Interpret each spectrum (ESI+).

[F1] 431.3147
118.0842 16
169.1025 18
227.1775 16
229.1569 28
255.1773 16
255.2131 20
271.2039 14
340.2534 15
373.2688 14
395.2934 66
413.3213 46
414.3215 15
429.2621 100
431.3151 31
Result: Ion formula C27H43O4+; adduct and structure open. This scan alone may not settle the call. Much of the strong signal is not assigned to this ion. Retention time: 4.2 min.

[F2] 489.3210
161.1335 12 C12H17+
173.1310 9
177.1275 7 C12H17O+
229.1476 7
353.2453 16 C24H33O2+ (C5H12O4 lost)
371.2585 100 C24H35O3+ (C5H10O3 lost)
372.2611 27
389.2747 19
425.3078 14 C28H41O3+ (CH2O2 + H2O lost)
435.2947 7
453.3024 38 C29H41O4+ (2 H2O lost)
471.3205 19
487.3170 7
489.3279 19
Result: Best ion formula, uncertain: C29H45O6+. Retention time: 4.3 min.

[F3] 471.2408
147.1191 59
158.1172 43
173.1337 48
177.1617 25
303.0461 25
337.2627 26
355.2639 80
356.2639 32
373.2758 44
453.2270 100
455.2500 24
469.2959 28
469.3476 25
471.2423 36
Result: Best ion formula, uncertain: C24H39O7S+. Retention time: 4.3 min.

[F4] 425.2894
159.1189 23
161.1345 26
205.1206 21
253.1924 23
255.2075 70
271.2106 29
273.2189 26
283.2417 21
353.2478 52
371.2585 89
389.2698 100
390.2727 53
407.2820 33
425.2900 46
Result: Neutral losses: 2 H2O to 389.2698, 3 H2O to 371.2585. Retention time: 4.3 min.

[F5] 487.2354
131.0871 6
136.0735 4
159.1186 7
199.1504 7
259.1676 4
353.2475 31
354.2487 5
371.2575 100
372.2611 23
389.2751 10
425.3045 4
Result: Best ion formula, uncertain: C24H39O8S+. This scan alone may not settle the call. Much of the strong signal is not assigned to this ion. Retention time: 4.3 min.

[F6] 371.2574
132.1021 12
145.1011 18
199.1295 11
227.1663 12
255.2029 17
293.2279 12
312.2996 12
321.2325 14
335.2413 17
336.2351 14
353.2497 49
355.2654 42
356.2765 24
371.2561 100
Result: Ion formula C24H35O3+; adduct and structure open. Possibly formed in the source. Retention time: 4.3 min.

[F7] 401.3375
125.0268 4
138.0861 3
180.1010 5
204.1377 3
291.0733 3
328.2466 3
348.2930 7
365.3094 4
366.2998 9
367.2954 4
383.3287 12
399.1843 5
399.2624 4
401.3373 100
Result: Neutral losses: H2O to 383.3287, H2O + NH3 to 366.2998. Tentative formulas, best first: C22H45N2O4+, score 0.82. If right, neutral C22H44N2O4, [M+H]+. Under C22H45N2O4+: fragment formulas: 383.3287 C22H43N2O3+, 367.2954 C21H39N2O3+, 366.2998 C22H40NO3+, 348.2930 C22H38NO2+, 328.2466 C18H34NO4+, 204.1377 C13H18NO+, 180.1010 C10H14NO2+. Retention time: 4.3 min.

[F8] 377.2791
161.0945 9
169.1022 14 C13H13+
187.1111 12 C13H15O+ (C9H22N2O2 lost)
203.1044 9
231.1493 9 C14H19N2O+ (C8H18O2 lost)
243.1820 9
253.1616 13
342.2425 20 C22H32NO2+ (H2O + NH3 lost)
359.1960 13
359.2669 86 C22H35N2O2+ (H2O lost)
360.2705 9
361.2730 9
375.2503 16
377.2802 100 C22H37N2O3+ precursor
Result: Ion C22H37N2O3+, likely [M+H]+ of C22H36N2O3; structure open. Retention time: 4.3 min.

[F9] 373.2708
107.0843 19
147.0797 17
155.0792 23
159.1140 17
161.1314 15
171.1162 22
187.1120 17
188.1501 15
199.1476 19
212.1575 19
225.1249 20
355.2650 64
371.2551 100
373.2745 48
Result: Ion formula C24H37O3+; adduct and structure open. This scan alone may not settle the call. Retention time: 4.3 min.

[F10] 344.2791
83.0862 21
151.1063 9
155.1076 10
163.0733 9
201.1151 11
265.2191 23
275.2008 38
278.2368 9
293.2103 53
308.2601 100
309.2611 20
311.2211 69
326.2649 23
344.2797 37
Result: Ion formula C19H38NO4+; adduct and structure open. Much of the strong signal is not assigned to this ion. Retention time: 4.3 min.

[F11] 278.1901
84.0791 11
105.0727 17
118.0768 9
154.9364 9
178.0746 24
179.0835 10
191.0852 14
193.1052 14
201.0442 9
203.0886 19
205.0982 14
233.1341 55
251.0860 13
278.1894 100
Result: Ion formula C20H24N+; adduct and structure open. Retention time: 4.4 min.

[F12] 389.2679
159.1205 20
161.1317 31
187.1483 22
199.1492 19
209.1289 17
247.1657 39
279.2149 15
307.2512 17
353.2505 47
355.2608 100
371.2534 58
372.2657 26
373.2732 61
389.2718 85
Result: Ion formula C24H37O4+; adduct and structure open. Retention time: 4.4 min.

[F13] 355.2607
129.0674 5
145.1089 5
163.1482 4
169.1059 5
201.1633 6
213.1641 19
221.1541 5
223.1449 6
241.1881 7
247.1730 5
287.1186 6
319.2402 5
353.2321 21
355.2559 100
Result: Neutral losses: 2 H2O to 319.2402. Low-mass fragments fit 163.1482 C12H19+. Retention time: 4.4 min.

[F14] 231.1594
93.0700 18 C7H9+ (C5H14O4 lost)
95.0844 17 C7H11+ (C5H12O4 lost)
125.0954 8 C8H13O+ (C4H10O3 lost)
134.0816 9
137.1310 10
149.1354 29
167.1436 32 C11H19O+ (CH2O2 + H2O lost)
185.1056 8
185.1537 100 C11H21O2+ (CH2O2 lost)
186.1143 10
186.8213 12
204.1181 11
226.1768 10
231.1565 25
Result: Ion C12H23O4+, likely [M+H]+ of C12H22O4; structure open. Retention time: 4.5 min.

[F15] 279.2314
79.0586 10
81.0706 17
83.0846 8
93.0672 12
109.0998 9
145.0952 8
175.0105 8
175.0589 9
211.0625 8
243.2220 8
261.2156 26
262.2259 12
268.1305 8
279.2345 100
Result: Best ion formula, uncertain: C18H31O2+. Retention time: 4.5 min.

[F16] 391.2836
133.1005 11 C10H13+
147.1163 19 C11H15+
161.1315 15 C12H17+
201.1666 10
211.1473 8 C16H19+ (C8H20O4 lost)
227.1440 9
337.2529 8 C24H33O+ (3 H2O lost)
355.2614 100 C24H35O2+ (2 H2O lost)
356.2675 33
371.2683 8
373.2720 92 C24H37O3+ (H2O lost)
374.2839 21
389.2689 13
391.2845 13 C24H39O4+ precursor
Result: Tentatively cholic acid, CC(CCC(=O)O)C1CCC2C3C(O)CC4CC(O)CCC4(C)C3CC(O)C12C or a related isomer (C24H40O5, [M+H-H2O]+). Likely class: Steroids and steroid derivatives. Retention time: 4.5 min.
Possible structures (probability): 3beta-Hydroxy-11-oxo-5beta-cholan-24-oic Acid, CC(CCC(=O)O)C1CCC2C3CCC4CC(O)CCC4(C)C3C(=O)CC12C as [M+H]+ 0.06; cholic acid, CC(CCC(=O)O)C1CCC2C3C(O)CC4CC(O)CCC4(C)C3CC(O)C12C as [M+H-H2O]+ 0.04; 3a,7k-chenodeoxy-cholic-acid, CC(CCC(=O)O)C1CCC2C3C(=O)CC4CC(O)CCC4(C)C3CCC12C as [M+H]+ 0.04; other 0.86

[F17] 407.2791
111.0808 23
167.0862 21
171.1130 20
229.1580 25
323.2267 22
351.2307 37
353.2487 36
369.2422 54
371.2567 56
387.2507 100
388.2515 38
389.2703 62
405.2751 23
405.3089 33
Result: Ion formula C24H39O5+; adduct and structure open. Possibly formed in the source. Retention time: 4.5 min.

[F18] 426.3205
145.1010 5 C11H13+
159.1169 5 C12H15+
161.1335 7 C12H17+
221.1616 5
247.1686 5
261.1842 8
337.2484 6
355.2648 23 C24H35O2+ (H9NO3 lost)
356.2592 14 C23H34NO2+ (CH10O3 lost)
371.2576 5
373.2746 100 C24H37O3+ (2 H2O + NH3 lost)
374.2777 25
391.2828 9 C24H39O4+ (H2O + NH3 lost)
426.3226 12 C24H44NO5+ precursor
Result: [M+NH4]+ of C24H40O5; probably cholic acid, CC(CCC(=O)O)C1CCC2C3C(O)CC4CC(O)CCC4(C)C3CC(O)C12C or a near isomer. Retention time: 4.5 min.
Possible structures for C24H40O5 [M+NH4]+ (probability): cholic acid, CC(CCC(=O)O)C1CCC2C3C(O)CC4CC(O)CCC4(C)C3CC(O)C12C 0.35; Muricholic acid, CC(CCC(=O)O)C1CCC2C3C(O)C(O)C4CC(O)CCC4(C)C3CCC12C 0.16; 1,3,12-Trihydroxycholan-24-oic acid, CC(CCC(=O)O)C1CCC2C3CCC4CC(O)CC(O)C4(C)C3CC(O)C12C 0.05; avicholic acid, CC(CCC(=O)O)C1C(O)CC2C3C(O)CC4CC(O)CCC4(C)C3CCC21C 0.04; 6a,12a-Dihydroxylithocholic acid, CC(CCC(=O)O)C1CCC2C3CC(O)C4CC(O)CCC4(C)C3CC(O)C12C 0.04; other 0.36

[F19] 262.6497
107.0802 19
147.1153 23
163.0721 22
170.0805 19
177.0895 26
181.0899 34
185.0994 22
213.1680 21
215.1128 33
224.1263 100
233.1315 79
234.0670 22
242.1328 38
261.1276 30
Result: No annotation. Retention time: 4.5 min.

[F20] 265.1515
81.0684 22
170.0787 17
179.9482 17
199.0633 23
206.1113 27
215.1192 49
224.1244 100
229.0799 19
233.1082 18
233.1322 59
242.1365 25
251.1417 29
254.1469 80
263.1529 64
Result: No annotation. Retention time: 4.5 min.

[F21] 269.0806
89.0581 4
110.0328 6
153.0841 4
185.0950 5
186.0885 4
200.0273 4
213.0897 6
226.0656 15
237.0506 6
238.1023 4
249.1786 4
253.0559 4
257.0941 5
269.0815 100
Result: Best ion formula, uncertain: C16H13O4+. Retention time: 4.6 min.

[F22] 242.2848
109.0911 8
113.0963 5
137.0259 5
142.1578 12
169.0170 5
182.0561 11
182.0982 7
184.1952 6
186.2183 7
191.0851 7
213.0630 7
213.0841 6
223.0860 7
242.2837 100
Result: Ion formula C16H36N+; adduct and structure open. Retention time: 4.6 min.

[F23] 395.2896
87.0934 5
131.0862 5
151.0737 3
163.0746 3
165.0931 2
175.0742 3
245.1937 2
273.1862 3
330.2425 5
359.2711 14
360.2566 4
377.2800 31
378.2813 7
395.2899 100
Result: Neutral losses: H2O to 377.2800, 2 H2O to 359.2711. Tentative formulas, best first: C22H39N2O4+, score 0.95. If right, neutral C22H38N2O4, [M+H]+. Under C22H39N2O4+: assigned ions: 377.2800 C22H37N2O3+, 360.2566 C22H34NO3+, 359.2711 C22H35N2O2+, 330.2425 C21H32NO2+, 175.0742 C11H11O2+, 163.0746 C10H11O2+, 131.0862 C10H11+. Retention time: 4.6 min.

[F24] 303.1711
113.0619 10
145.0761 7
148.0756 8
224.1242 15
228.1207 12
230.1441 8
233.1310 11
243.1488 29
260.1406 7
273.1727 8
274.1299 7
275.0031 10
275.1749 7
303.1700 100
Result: Best ion formula, uncertain: C17H23N2O3+. This scan alone may not settle the call. Retention time: 4.7 min.

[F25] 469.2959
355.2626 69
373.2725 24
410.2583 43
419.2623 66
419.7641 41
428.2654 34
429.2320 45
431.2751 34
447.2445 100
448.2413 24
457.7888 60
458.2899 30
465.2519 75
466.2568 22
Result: Unknown. Retention time: 4.7 min.

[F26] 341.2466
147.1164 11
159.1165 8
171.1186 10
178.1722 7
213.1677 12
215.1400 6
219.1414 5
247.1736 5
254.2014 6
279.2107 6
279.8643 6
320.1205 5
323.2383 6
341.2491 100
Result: Best ion formula, uncertain: C23H33O2+. Retention time: 4.8 min.

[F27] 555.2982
133.1036 43 C7H17S+
145.1030 40
159.1202 55 C9H19S+
161.1337 39 C12H17+
187.1460 76
188.1509 40
189.1600 52
393.3174 51
421.3126 43 C26H45O2S+ (C3H2O6 lost)
439.3193 79
457.3296 100 C29H45O4+ (H2O4S lost)
475.3472 56
491.2859 45 C28H43O5S+ (CH2O2 + H2O lost)
537.2908 96 C29H45O7S+ (H2O lost)
Result: Best ion formula, uncertain: C29H47O8S+. Retention time: 4.8 min.

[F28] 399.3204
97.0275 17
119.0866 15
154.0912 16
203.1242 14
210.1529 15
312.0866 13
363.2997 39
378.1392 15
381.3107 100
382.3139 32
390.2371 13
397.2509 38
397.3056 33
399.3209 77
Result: Neutral losses: H2O to 381.3107, 2 H2O to 363.2997. Low-mass fragments fit 119.0866 C9H11+. Retention time: 4.8 min.

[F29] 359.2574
159.1184 12 C12H15+
169.1017 7 C13H13+ (C10H22O3 lost)
171.1192 11
185.1303 7
199.1474 6 C15H19+ (C8H16O3 lost)
200.1499 7
231.1376 15 C15H19O2+ (C8H16O lost)
247.1669 5
281.2287 6 C21H29+ (C2H6O3 lost)
295.2466 5
341.2477 100 C23H33O2+ (H2O lost)
342.2482 20
357.2612 10
359.2612 36 C23H35O3+ precursor
Result: Ion formula C23H35O3+; adduct and structure open. Likely class: Steroids and steroid derivatives. Retention time: 4.8 min.
Possible structures (probability): Norcholic acid, CC(CC(=O)O)C1CCC2C3C(O)CC4CC(O)CCC4(C)C3CC(O)C12C as [M+H-2H2O]+ 0.30; CC12CCCCC1CCC1C2CCC2(C)C(C3=CC(=O)OC3)CCC12O as [M+H]+ 0.03; other 0.67

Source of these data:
Sample origin: Mus musculus
Instrument: Bruker impact HD (Q-TOF)
Preparation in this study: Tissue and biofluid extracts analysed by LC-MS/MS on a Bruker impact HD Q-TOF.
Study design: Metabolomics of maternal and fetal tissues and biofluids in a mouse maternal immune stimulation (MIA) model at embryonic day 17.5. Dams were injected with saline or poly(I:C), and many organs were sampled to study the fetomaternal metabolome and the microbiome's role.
Treatment: poly(I:C) (maternal immune stimulation)
Time: embryonic day 17.5
Dataset: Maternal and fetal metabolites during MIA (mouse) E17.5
